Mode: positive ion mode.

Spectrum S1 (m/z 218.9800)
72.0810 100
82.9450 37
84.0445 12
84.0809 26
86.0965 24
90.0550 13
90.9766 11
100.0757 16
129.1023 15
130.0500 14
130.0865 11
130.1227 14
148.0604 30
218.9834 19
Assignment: Likely inorganic or metal-containing ion. This scan alone may not settle the call. Elutes at 15 s.

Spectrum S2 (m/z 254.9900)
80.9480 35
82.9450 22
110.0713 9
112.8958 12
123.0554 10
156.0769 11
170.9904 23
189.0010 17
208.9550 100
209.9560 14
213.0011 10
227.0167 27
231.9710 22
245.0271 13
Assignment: Likely inorganic or metal-containing ion. This scan alone may not settle the call. Elutes at 15 s.

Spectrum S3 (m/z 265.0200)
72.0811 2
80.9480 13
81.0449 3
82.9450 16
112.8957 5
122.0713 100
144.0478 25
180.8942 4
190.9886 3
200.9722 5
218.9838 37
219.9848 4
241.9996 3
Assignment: Likely inorganic or metal-containing ion. This scan alone may not settle the call. Elutes at 15 s.

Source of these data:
Source given for the study: environmental samples
MS platform: Q Exactive
Study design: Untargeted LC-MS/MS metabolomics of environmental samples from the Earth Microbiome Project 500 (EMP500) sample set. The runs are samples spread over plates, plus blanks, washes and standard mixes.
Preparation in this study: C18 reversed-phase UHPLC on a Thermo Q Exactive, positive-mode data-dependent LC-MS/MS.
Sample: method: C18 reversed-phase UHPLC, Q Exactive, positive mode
Project: EMP 500 Metabolomics
Tags: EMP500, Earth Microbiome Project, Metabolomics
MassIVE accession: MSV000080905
